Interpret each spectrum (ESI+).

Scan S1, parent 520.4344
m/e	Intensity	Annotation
81.0698	93	C6H9+
83.0856	28	C6H11+
95.0853	54	C7H11+
97.9683	24
109.1007	31	C8H13+
161.1327	23	C12H17+
224.1998	24	C14H26NO+
260.2372	100	C18H30N+
299.0600	30
300.0616	87
424.4630	23
491.2366	38
505.1306	27
Result: Tentative composition C32H58NO4+. Estimated probability 0.78. Observed at 12.0 min.

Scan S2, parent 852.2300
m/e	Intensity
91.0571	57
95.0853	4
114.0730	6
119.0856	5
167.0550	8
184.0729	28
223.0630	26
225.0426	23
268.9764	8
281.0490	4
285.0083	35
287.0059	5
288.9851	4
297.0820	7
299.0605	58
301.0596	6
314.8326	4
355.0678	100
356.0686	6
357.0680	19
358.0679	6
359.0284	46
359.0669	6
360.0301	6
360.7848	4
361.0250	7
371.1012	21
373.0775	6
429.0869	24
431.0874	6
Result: Reads as siloxane background ion. Estimated probability 0.95. Observed at 12.1 min.

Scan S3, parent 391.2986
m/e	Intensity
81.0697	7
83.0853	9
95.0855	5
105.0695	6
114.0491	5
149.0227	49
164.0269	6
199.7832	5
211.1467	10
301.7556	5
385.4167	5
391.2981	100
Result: Fragments with one fitting formula: 105.0695 C8H9+, 95.0855 C7H11+, 83.0853 C6H11+, 81.0697 C6H9+. Observed at 12.8 min.

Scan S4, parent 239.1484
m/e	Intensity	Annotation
89.0595	100	C4H9O2+
107.0699	1
133.0855	45
151.0957	2
177.1119	4	C8H17O4+ (loss of C2H6O2)
195.1219	3
239.1490	10	C10H23O6+ (precursor)
Result: Likely pentaethylene glycol, OCCOCCOCCOCCOCCO or a close isomer (C10H22O6, [M+H]+). Estimated probability 0.81. Observed at 12.9 min.
Chance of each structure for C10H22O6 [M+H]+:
  pentaethylene glycol, OCCOCCOCCOCCOCCO, p=0.45
  something else, p=0.55

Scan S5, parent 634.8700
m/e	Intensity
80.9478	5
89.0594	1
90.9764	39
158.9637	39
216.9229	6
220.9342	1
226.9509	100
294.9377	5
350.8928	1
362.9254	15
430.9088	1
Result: Reads as inorganic or metal-containing ion. Estimated probability 0.80. Observed at 13.1 min.
